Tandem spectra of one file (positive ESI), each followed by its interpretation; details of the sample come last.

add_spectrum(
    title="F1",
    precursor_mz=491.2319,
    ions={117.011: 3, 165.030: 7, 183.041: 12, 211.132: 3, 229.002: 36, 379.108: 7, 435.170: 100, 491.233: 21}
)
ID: Tentative composition C23H41O7P2+. Estimated probability 0.59. Retention time: 1.9 min.
Assigned peaks: 165.030 C5H10O4P+ | 229.002 C5H11O6P2+ | 379.108 C15H25O7P2+ (C8H16 lost) | 435.170 C19H33O7P2+ (C4H8 lost) | 491.233 C23H41O7P2+ (precursor)

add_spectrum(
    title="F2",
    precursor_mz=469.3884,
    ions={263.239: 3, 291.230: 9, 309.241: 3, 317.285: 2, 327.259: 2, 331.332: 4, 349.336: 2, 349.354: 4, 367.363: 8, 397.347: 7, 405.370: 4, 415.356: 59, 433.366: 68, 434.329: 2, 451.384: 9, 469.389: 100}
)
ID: Candidate ion formulas, none certain: C28H53O5+, score 0.59. The first would be C28H52O5 as [M+H]+. If C28H53O5+: fragments: 433.366 C28H49O3+, 415.356 C28H47O2+, 405.370 C27H49O2+, 397.347 C28H45O+, 309.241 C19H33O3+. Precursor loses 2 H2O to 433.366, 3 H2O to 415.356. Retention time: 1.5 min.

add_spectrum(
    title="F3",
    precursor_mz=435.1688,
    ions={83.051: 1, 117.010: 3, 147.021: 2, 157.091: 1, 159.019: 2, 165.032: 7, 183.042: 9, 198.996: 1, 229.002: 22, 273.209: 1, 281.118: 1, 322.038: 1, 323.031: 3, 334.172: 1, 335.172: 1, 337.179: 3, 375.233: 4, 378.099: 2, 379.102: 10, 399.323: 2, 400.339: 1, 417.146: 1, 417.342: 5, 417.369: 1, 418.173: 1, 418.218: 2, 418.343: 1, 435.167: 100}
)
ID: Tentative composition C19H33O7P2+. A better scan would help confirm this. Retention time: 2.0 min.

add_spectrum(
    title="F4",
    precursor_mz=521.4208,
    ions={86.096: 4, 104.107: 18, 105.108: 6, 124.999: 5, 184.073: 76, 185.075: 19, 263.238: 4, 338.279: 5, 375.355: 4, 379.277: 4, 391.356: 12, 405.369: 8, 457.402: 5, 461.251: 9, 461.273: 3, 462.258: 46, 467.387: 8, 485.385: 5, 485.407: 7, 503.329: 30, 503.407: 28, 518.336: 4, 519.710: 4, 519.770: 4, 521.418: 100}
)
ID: Precursor loses H2O to 503.407, 3 H2O to 467.387. Fragments with one fitting formula: 104.107 C5H14NO+. Retention time: 1.6 min.

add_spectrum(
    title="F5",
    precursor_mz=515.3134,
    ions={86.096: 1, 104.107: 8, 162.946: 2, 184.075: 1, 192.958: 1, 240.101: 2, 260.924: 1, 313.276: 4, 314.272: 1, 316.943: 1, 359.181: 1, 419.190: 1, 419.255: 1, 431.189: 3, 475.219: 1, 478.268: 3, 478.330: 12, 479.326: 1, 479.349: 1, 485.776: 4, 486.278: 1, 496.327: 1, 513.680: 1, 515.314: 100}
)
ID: Fragments with one fitting formula: 104.107 C5H14NO+, 86.096 C5H12N+. Retention time: 1.6 min.

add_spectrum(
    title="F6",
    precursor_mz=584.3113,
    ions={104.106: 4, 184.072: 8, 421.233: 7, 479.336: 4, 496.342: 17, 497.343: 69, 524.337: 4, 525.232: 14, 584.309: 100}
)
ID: Tentative composition C28H52KNO7P+. This ion alone may not settle the call. Retention time: 1.5 min.

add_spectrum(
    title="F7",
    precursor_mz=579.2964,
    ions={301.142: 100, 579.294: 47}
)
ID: Tentative composition C32H44NaO8+. A better scan would help confirm this. Estimated probability 0.78. Retention time: 2.0 min.

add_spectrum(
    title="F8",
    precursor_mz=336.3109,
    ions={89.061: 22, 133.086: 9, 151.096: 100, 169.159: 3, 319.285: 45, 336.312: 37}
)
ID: [M+NH4]+ of C18H38O4; probably Triethylene Glycol Monododecyl Ether, CCCCCCCCCCCCOCCOCCOCCO or a near isomer. Estimated probability 0.80. Retention time: 1.9 min.
Assigned peaks: 151.096 C6H15O4+ (C12H27N lost) | 319.285 C18H39O4+ (NH3 lost) | 336.312 C18H42NO4+ (precursor)
Possible structures for C18H38O4 [M+NH4]+ (probability): 0.80 Triethylene Glycol Monododecyl Ether, CCCCCCCCCCCCOCCOCCOCCO | 0.03 2-[2-[2-(10-methylundecoxy)ethoxy]ethoxy]ethanol, CC(C)CCCCCCCCCOCCOCCOCCO | 0.17 not listed

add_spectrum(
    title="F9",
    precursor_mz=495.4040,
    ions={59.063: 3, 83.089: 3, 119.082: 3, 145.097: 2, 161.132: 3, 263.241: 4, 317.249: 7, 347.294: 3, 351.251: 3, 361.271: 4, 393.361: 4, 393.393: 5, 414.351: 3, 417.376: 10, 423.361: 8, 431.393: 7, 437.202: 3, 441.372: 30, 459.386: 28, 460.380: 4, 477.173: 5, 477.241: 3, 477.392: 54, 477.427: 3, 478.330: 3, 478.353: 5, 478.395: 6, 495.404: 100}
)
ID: Tentative composition C30H55O5+. A better scan would help confirm this. Estimated probability 0.55. Retention time: 1.9 min.
Assigned peaks: 161.132 C12H17+ | 347.294 C23H39O2+ (C7H16O3 lost) | 423.361 C30H47O+ (H8O4 lost) | 441.372 C30H49O2+ (3 H2O lost) | 459.386 C30H51O3+ (2 H2O lost) | 477.392 C30H53O4+ (H2O lost) | 495.404 C30H55O5+ (precursor)

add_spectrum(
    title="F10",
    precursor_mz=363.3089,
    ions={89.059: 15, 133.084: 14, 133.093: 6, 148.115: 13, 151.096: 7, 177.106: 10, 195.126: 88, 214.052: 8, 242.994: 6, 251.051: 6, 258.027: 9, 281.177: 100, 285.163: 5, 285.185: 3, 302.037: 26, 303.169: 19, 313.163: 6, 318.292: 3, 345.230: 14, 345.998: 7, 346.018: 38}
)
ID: Tentative composition C20H43O5+. A better scan would help confirm this. Much of the strong signal is not assigned to this ion. Retention time: 1.8 min.

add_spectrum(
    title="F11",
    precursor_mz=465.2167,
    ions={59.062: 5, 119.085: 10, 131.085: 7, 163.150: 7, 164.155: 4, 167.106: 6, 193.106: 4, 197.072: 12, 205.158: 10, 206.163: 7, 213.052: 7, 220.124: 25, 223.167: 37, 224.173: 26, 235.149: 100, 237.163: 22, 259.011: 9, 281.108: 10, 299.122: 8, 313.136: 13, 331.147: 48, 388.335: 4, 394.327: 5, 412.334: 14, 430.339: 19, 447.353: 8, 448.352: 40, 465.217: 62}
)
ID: Fragments with one fitting formula: 131.085 C10H11+, 119.085 C9H11+. Retention time: 1.9 min.

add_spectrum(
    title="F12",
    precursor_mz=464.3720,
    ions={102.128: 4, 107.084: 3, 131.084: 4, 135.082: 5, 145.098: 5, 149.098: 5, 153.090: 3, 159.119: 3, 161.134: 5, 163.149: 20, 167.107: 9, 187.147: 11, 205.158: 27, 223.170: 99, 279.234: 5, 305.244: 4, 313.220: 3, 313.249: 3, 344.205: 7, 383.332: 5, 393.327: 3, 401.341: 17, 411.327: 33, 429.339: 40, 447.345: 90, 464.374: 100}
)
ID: Ion C28H50NO4+, likely [M+NH4]+ of C28H46O4; structure open. Estimated probability 0.77. Retention time: 1.8 min.
Assigned peaks: 167.107 C10H15O2+ | 205.158 C14H21O+ | 223.170 C14H23O2+ | 383.332 C27H43O+ (CH7NO3 lost) | 401.341 C27H45O2+ (CH5NO2 lost) | 411.327 C28H43O2+ (2 H2O + NH3 lost) | 429.339 C28H45O3+ (H2O + NH3 lost) | 447.345 C28H47O4+ (NH3 lost) | 464.374 C28H50NO4+ (precursor)

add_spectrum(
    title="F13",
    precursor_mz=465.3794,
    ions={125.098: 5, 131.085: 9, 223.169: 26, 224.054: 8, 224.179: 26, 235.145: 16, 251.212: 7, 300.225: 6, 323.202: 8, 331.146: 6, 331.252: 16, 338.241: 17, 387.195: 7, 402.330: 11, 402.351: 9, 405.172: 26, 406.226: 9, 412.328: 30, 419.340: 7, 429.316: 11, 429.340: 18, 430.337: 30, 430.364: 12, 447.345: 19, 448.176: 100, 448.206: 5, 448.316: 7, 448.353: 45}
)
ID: Precursor loses NH3 to 448.353. Fragments with one fitting formula: 131.085 C10H11+. Retention time: 1.5 min.

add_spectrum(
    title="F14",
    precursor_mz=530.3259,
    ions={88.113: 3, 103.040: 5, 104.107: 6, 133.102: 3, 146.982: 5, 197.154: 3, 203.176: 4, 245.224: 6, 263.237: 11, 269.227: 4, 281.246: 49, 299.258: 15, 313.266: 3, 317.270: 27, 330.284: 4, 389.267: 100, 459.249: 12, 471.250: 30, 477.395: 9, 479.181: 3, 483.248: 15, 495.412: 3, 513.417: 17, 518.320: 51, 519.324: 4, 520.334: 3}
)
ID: Candidate ion formulas, none certain: C25H50NNaO7P+, score 0.15. Precursor loses C3H9N to 471.250. Fragments with one fitting formula: 104.107 C5H14NO+. Retention time: 1.4 min.

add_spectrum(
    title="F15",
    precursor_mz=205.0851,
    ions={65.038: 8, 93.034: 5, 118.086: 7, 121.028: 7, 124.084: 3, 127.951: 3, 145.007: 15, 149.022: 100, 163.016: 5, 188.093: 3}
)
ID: The ion is C12H13O3+. A better scan would help confirm this. Retention time: 1.5 min.

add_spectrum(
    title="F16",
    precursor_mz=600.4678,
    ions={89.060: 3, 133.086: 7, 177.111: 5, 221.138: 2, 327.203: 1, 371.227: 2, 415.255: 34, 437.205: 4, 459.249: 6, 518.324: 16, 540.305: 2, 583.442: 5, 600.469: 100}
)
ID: [M+NH4]+ of C30H62O10; a weak lead is Polidocanol, CCCCCCCCCCCCOCCOCCOCCOCCOCCOCCOCCOCCOCCO or something close to it. Estimated probability 0.66. Retention time: 1.5 min.
Assigned peaks: 89.060 C4H9O2+ | 133.086 C6H13O3+ | 177.111 C8H17O4+ | 221.138 C10H21O5+ | 371.227 C16H35O9+ | 415.255 C18H39O10+ (C12H27N lost) | 583.442 C30H63O10+ (NH3 lost) | 600.469 C30H66NO10+ (precursor)
Possible structures for C30H62O10 [M+NH4]+ (probability): 0.66 Polidocanol, CCCCCCCCCCCCOCCOCCOCCOCCOCCOCCOCCOCCOCCO | 0.03 CCCCCCCCCCC(C)OCCOCCOCCOCCOCCOCCOCCOCCOCCO (in silico) | 0.31 not listed

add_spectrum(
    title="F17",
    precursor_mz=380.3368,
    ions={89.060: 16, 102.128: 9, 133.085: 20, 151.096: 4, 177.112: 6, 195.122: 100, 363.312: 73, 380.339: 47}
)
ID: [M+NH4]+ of C20H42O5; probably 3,6,9,12-Tetraoxatetracosan-1-ol, CCCCCCCCCCCCOCCOCCOCCOCCO or a near isomer. Estimated probability 0.79. Retention time: 1.8 min.
Assigned peaks: 195.122 C8H19O5+ (C12H27N lost) | 363.312 C20H43O5+ (NH3 lost) | 380.339 C20H46NO5+ (precursor)
Possible structures for C20H42O5 [M+NH4]+ (probability): 0.79 3,6,9,12-Tetraoxatetracosan-1-ol, CCCCCCCCCCCCOCCOCCOCCOCCO | 0.04 2-[2-[2-[2-(3-methylundecoxy)ethoxy]ethoxy]ethoxy]ethanol, CCCCCCCCC(C)CCOCCOCCOCCOCCO | 0.17 not listed

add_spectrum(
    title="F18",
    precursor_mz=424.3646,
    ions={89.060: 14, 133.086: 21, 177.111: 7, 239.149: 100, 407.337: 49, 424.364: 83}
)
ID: [M+NH4]+ of C22H46O6; probably Laureth-5, CCCCCCCCCCCCOCCOCCOCCOCCOCCO or a near isomer. Estimated probability 0.78. Retention time: 1.7 min.
Assigned peaks: 239.149 C10H23O6+ (C12H27N lost) | 407.337 C22H47O6+ (NH3 lost) | 424.364 C22H50NO6+ (precursor)
Possible structures for C22H46O6 [M+NH4]+ (probability): 0.78 Laureth-5, CCCCCCCCCCCCOCCOCCOCCOCCOCCO | 0.04 CCCCCCCCCCC(C)OCCOCCOCCOCCOCCO | 0.18 not listed

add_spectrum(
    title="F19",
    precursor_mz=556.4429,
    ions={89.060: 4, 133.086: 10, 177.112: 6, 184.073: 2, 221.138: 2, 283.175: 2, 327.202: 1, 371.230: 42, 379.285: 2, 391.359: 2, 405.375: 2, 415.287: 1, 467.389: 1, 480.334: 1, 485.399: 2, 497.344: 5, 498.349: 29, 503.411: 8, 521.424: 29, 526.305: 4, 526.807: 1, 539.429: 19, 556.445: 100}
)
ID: The ion is C28H62NO9+. A better scan would help confirm this. Retention time: 1.6 min.

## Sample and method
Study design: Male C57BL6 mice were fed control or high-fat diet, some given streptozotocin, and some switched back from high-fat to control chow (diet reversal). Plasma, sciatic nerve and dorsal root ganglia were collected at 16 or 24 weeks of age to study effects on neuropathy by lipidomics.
Run type: pooled QC
Project: Metabolomics Workbench ST000676 - GNPS - Effect of high fat diet and streptozotocin treatment on neuropathy
